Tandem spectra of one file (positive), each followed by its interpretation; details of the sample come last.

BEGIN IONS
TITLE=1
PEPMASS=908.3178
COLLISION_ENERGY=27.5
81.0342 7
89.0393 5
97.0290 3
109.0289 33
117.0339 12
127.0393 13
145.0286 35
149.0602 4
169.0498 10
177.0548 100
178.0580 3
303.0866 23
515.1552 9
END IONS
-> C42H54NO21+; most likely C42H50O21 as [M+NH4]+. No structure assigned. Class: Carboxylic acids and derivatives. (p = 0.89).
Assigned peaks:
81.0342 C5H5O+
89.0393 C7H5+
109.0289 C6H5O2+
117.0339 C8H5O+
127.0393 C6H7O3+
145.0286 C9H5O2+
149.0602 C9H9O2+
169.0498 C8H9O4+
177.0548 C10H9O3+
303.0866 C16H15O6+
515.1552 C26H27O11+

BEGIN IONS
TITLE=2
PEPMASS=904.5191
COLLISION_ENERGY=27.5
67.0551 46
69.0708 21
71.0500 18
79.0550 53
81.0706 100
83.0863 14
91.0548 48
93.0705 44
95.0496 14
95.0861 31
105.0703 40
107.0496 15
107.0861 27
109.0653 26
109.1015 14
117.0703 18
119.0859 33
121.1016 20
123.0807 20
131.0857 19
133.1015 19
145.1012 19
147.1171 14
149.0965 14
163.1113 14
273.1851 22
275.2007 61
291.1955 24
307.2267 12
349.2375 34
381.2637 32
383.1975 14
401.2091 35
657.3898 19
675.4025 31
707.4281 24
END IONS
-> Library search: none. No formula scored well. By mass alone: 149.0965 C10H13O+, 147.1171 C11H15+, 145.1012 C11H13+, 133.1015 C10H13+, 131.0857 C10H11+, 123.0807 C8H11O+, 121.1016 C9H13+, 119.0859 C9H11+, 117.0703 C9H9+, 109.1015 C8H13+, 109.0653 C7H9O+, 107.0861 C8H11+, 107.0496 C7H7O+, 105.0703 C8H9+, 95.0861 C7H11+, 95.0496 C6H7O+, 93.0705 C7H9+, 91.0548 C7H7+. Often a marker: 91.0548 (benzyl or tropylium); isomers are possible.

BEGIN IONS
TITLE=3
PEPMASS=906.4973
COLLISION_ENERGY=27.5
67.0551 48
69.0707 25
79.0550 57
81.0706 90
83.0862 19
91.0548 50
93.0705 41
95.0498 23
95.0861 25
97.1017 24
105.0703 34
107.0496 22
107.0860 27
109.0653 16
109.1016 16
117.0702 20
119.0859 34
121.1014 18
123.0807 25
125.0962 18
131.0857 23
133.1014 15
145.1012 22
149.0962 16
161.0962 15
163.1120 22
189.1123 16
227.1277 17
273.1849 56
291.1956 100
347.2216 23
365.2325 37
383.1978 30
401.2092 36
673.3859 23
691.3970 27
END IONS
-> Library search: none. No formula scored well. By mass alone: 163.1120 C11H15O+, 149.0962 C10H13O+, 145.1012 C11H13+, 133.1014 C10H13+, 131.0857 C10H11+, 125.0962 C8H13O+, 123.0807 C8H11O+, 121.1014 C9H13+, 119.0859 C9H11+, 117.0702 C9H9+, 109.1016 C8H13+, 109.0653 C7H9O+, 107.0860 C8H11+, 107.0496 C7H7O+, 105.0703 C8H9+, 97.1017 C7H13+, 95.0861 C7H11+, 95.0498 C6H7O+, 93.0705 C7H9+, 91.0548 C7H7+. Often a marker: 91.0548 (benzyl or tropylium); isomers are possible.

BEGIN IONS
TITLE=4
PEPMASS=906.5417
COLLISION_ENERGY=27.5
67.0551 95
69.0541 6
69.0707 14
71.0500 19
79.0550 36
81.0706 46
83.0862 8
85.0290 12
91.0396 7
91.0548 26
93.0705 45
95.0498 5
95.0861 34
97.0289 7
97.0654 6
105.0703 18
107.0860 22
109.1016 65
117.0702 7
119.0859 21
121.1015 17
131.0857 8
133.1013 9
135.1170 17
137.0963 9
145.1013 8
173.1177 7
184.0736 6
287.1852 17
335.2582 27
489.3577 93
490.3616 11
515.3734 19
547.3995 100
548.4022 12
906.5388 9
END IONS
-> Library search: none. No formula scored well. By mass alone: 173.1177 C9H17O3+, 145.1013 C11H13+, 137.0963 C9H13O+, 135.1170 C10H15+, 133.1013 C10H13+, 131.0857 C10H11+, 121.1015 C9H13+, 119.0859 C9H11+, 117.0702 C9H9+, 109.1016 C8H13+, 107.0860 C8H11+, 105.0703 C8H9+, 97.0654 C6H9O+, 97.0289 C5H5O2+, 95.0861 C7H11+, 95.0498 C6H7O+, 93.0705 C7H9+, 91.0548 C7H7+, 85.0290 C4H5O2+. Often a marker: 91.0548 (benzyl or tropylium); isomers are possible.

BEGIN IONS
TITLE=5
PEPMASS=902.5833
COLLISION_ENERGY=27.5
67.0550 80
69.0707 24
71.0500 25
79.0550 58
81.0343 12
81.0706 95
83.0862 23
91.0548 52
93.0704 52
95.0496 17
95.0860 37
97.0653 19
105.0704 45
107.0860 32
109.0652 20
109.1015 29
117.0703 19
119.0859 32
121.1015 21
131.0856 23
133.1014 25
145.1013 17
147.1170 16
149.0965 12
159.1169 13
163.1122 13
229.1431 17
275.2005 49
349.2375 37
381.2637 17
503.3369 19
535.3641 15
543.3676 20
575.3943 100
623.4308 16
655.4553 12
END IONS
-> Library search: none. No formula scored well. By mass alone: 163.1122 C11H15O+, 159.1169 C12H15+, 149.0965 C10H13O+, 147.1170 C11H15+, 145.1013 C11H13+, 133.1014 C10H13+, 131.0856 C10H11+, 121.1015 C9H13+, 119.0859 C9H11+, 117.0703 C9H9+, 109.1015 C8H13+, 109.0652 C7H9O+, 107.0860 C8H11+, 105.0704 C8H9+, 97.0653 C6H9O+, 95.0860 C7H11+, 95.0496 C6H7O+, 93.0704 C7H9+, 91.0548 C7H7+. Often a marker: 91.0548 (benzyl or tropylium); isomers are possible.

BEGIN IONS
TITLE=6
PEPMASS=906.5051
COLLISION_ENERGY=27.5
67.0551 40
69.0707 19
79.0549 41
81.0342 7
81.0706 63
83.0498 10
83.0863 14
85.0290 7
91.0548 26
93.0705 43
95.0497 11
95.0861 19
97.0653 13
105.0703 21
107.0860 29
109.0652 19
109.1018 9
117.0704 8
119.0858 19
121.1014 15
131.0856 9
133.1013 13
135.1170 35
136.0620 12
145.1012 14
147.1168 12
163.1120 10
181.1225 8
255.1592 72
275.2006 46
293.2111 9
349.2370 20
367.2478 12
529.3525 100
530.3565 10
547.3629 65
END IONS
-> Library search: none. No formula scored well. By mass alone: 163.1120 C11H15O+, 147.1168 C11H15+, 145.1012 C11H13+, 136.0620 C5H6N5+, 135.1170 C10H15+, 133.1013 C10H13+, 131.0856 C10H11+, 121.1014 C9H13+, 119.0858 C9H11+, 117.0704 C9H9+, 109.1018 C8H13+, 109.0652 C7H9O+, 107.0860 C8H11+, 105.0703 C8H9+, 97.0653 C6H9O+, 95.0861 C7H11+, 95.0497 C6H7O+, 93.0705 C7H9+, 91.0548 C7H7+, 85.0290 C4H5O2+. Often a marker: 91.0548 (benzyl or tropylium); isomers are possible.

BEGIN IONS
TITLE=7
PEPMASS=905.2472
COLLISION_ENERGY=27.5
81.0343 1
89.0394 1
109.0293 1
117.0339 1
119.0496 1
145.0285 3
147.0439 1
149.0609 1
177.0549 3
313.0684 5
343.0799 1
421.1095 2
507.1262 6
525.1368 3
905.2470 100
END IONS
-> C43H46NaO20+; most likely C43H46O20 as [M+Na]+. No structure assigned. (p = 0.77).
Chance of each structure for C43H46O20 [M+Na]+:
Smilaside d, COc1cc(C=CC(=O)OCC2OC(COC(=O)C=Cc3ccc(O)cc3)(OC3OC(CO)C(O)C(O)C3O)C(OC(=O)C=Cc3ccc(O)c(OC)c3)C2OC(C)=O)ccc1O: 0.13
Quiquesetinerviuside d, COc1cc(C=CC(=O)OCC2OC(CO)(OC3OC(COC(C)=O)C(OC(=O)C=Cc4ccc(O)cc4)C(O)C3O)C(OC(=O)C=Cc3ccc(O)c(OC)c3)C2O)ccc1O: 0.06
Smilaside e, COc1cc(C=CC(=O)OCC2OC(COC(=O)C=Cc3ccc(O)cc3)(OC3OC(COC(C)=O)C(O)C(O)C3O)C(OC(=O)C=Cc3ccc(O)c(OC)c3)C2O)ccc1O: 0.05
not listed: 0.76
Assigned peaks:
81.0343 C5H5O+
89.0394 C7H5+
109.0293 C6H5O2+
117.0339 C8H5O+
119.0496 C8H7O+
145.0285 C9H5O2+
147.0439 C9H7O2+
177.0549 C10H9O3+
313.0684 C15H14NaO6+
343.0799 C16H16NaO7+
507.1262 C25H24NaO10+
525.1368 C25H26NaO11+
905.2470 C43H46NaO20+ precursor

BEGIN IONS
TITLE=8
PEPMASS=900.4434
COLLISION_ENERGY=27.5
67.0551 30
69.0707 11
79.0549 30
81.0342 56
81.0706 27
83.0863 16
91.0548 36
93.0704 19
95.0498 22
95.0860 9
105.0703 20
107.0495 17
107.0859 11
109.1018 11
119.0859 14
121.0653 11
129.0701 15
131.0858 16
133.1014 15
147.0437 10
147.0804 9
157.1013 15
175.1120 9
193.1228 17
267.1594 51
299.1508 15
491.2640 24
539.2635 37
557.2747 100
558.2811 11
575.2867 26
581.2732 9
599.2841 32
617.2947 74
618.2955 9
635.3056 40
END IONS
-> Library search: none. No formula scored well. By mass alone: 157.1013 C12H13+, 133.1014 C10H13+, 131.0858 C10H11+, 129.0701 C10H9+, 121.0653 C8H9O+, 119.0859 C9H11+, 109.1018 C8H13+, 107.0859 C8H11+, 107.0495 C7H7O+, 105.0703 C8H9+, 95.0860 C7H11+, 95.0498 C6H7O+, 93.0704 C7H9+, 91.0548 C7H7+. Often a marker: 91.0548 (benzyl or tropylium); isomers are possible.

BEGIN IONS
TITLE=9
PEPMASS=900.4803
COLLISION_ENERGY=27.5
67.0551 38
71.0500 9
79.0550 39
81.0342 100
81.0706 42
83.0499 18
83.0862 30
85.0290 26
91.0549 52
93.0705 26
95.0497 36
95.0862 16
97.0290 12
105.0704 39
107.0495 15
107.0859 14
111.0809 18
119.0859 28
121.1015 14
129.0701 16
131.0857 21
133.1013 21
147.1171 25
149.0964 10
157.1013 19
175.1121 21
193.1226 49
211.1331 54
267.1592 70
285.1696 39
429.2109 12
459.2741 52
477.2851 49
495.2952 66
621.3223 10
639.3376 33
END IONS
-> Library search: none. No formula scored well. By mass alone: 157.1013 C12H13+, 149.0964 C10H13O+, 147.1171 C11H15+, 133.1013 C10H13+, 131.0857 C10H11+, 129.0701 C10H9+, 121.1015 C9H13+, 119.0859 C9H11+, 111.0809 C7H11O+, 107.0859 C8H11+, 107.0495 C7H7O+, 105.0704 C8H9+, 97.0290 C5H5O2+, 95.0862 C7H11+, 95.0497 C6H7O+, 93.0705 C7H9+, 85.0290 C4H5O2+.

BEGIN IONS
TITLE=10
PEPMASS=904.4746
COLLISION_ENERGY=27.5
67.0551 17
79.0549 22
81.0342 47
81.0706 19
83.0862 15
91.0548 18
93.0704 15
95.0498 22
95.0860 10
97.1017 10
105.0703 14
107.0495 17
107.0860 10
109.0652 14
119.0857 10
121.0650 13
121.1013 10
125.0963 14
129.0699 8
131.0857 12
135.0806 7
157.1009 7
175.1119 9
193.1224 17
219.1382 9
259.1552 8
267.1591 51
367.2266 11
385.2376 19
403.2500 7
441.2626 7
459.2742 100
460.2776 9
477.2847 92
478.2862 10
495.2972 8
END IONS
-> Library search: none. No formula scored well. By mass alone: 157.1009 C12H13+, 135.0806 C9H11O+, 131.0857 C10H11+, 129.0699 C10H9+, 125.0963 C8H13O+, 121.1013 C9H13+, 121.0650 C8H9O+, 119.0857 C9H11+, 109.0652 C7H9O+, 107.0860 C8H11+, 107.0495 C7H7O+, 105.0703 C8H9+, 97.1017 C7H13+, 95.0860 C7H11+, 95.0498 C6H7O+, 93.0704 C7H9+, 91.0548 C7H7+. Often a marker: 91.0548 (benzyl or tropylium); isomers are possible.

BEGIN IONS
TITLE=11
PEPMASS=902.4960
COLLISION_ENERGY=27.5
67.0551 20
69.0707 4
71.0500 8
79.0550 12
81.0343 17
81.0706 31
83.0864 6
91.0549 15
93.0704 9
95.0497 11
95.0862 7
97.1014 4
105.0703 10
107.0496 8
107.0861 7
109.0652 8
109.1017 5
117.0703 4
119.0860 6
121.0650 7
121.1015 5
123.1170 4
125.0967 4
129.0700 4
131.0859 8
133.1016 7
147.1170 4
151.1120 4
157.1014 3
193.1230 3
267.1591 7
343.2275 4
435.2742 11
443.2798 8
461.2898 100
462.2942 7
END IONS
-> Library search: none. No formula scored well. By mass alone: 133.1016 C10H13+, 131.0859 C10H11+, 121.0650 C8H9O+, 119.0860 C9H11+, 109.0652 C7H9O+, 107.0861 C8H11+, 107.0496 C7H7O+, 105.0703 C8H9+, 95.0862 C7H11+, 95.0497 C6H7O+, 93.0704 C7H9+.

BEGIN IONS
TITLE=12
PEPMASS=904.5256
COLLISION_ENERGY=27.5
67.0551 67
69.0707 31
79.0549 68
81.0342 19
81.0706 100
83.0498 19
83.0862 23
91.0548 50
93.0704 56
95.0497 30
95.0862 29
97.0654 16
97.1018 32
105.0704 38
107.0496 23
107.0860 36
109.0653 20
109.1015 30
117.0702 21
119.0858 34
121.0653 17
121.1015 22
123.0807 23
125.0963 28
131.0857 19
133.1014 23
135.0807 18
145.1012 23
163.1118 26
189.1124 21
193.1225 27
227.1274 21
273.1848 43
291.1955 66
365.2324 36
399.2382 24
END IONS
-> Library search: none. No formula scored well. By mass alone: 163.1118 C11H15O+, 145.1012 C11H13+, 135.0807 C9H11O+, 133.1014 C10H13+, 131.0857 C10H11+, 125.0963 C8H13O+, 123.0807 C8H11O+, 121.1015 C9H13+, 121.0653 C8H9O+, 119.0858 C9H11+, 117.0702 C9H9+, 109.1015 C8H13+, 109.0653 C7H9O+, 107.0860 C8H11+, 107.0496 C7H7O+, 105.0704 C8H9+, 97.1018 C7H13+, 97.0654 C6H9O+, 95.0862 C7H11+, 95.0497 C6H7O+, 93.0704 C7H9+, 91.0548 C7H7+. Often a marker: 91.0548 (benzyl or tropylium); isomers are possible.

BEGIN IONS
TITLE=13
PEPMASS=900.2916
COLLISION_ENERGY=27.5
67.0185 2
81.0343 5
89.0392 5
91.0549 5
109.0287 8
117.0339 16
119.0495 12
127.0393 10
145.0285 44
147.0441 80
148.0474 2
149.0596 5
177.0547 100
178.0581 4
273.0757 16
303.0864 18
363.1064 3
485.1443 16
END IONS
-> [M+NH4]+ of C43H46O20; a weak lead is Smilaside e, COc1cc(C=CC(=O)OCC2OC(COC(=O)C=Cc3ccc(O)cc3)(OC3OC(COC(C)=O)C(O)C(O)C3O)C(OC(=O)C=Cc3ccc(O)c(OC)c3)C2O)ccc1O or something close to it. Class: Cinnamic acids and derivatives. (p = 0.52).
Assigned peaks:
81.0343 C5H5O+
89.0392 C7H5+
91.0549 C7H7+
109.0287 C6H5O2+
117.0339 C8H5O+
119.0495 C8H7O+
127.0393 C6H7O3+
145.0285 C9H5O2+
147.0441 C9H7O2+
149.0596 C9H9O2+
177.0547 C10H9O3+
273.0757 C15H13O5+
303.0864 C16H15O6+
485.1443 C25H25O10+

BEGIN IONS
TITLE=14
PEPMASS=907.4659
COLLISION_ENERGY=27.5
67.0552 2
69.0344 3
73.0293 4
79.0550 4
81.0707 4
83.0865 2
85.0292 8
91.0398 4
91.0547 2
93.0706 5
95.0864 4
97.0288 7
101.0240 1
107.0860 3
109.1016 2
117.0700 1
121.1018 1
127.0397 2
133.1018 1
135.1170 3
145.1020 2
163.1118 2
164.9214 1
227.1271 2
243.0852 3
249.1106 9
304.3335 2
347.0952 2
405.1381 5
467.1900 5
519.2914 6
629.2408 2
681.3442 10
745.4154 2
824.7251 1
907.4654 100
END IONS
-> C45H72NaO17+; most likely C45H72O17 as [M+Na]+. No structure assigned. (p = 0.83).
Assigned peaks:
67.0552 C5H7+
69.0344 C4H5O+
73.0293 C3H5O2+
79.0550 C6H7+
81.0707 C6H9+
83.0865 C6H11+
85.0292 C4H5O2+
91.0398 C3H7O3+
91.0547 C7H7+
93.0706 C7H9+
95.0864 C7H11+
97.0288 C5H5O2+
101.0240 C4H5O3+
107.0860 C8H11+
109.1016 C8H13+
117.0700 C9H9+
121.1018 C9H13+
127.0397 C6H7O3+
133.1018 C10H13+
135.1170 C10H15+
145.1020 C11H13+
163.1118 C11H15O+
243.0852 C9H16NaO6+
249.1106 C12H18NaO4+
347.0952 C12H20NaO10+
405.1381 C15H26NaO11+
467.1900 C21H32NaO10+
629.2408 C27H42NaO15+
745.4154 C39H62NaO12+
907.4654 C45H72NaO17+ precursor

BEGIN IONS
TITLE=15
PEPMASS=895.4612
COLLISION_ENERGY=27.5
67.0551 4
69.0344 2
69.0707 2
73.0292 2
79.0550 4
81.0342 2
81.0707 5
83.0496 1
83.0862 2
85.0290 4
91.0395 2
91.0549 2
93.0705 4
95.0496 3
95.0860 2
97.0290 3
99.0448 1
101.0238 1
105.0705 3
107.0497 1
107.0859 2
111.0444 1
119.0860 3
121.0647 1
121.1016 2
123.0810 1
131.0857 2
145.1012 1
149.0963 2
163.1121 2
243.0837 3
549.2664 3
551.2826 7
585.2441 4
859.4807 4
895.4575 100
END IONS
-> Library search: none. No formula scored well. By mass alone: 163.1121 C11H15O+, 149.0963 C10H13O+, 145.1012 C11H13+, 131.0857 C10H11+, 123.0810 C8H11O+, 121.1016 C9H13+, 121.0647 C8H9O+, 119.0860 C9H11+, 111.0444 C6H7O2+, 107.0859 C8H11+, 107.0497 C7H7O+, 105.0705 C8H9+, 101.0238 C4H5O3+, 97.0290 C5H5O2+, 95.0860 C7H11+, 95.0496 C6H7O+, 93.0705 C7H9+, 91.0395 C3H7O3+, 85.0290 C4H5O2+, 83.0496 C5H7O+.

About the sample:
Source given for the study: Persicaria chinensis
Mass spectrometer: Q Exactive
Dataset: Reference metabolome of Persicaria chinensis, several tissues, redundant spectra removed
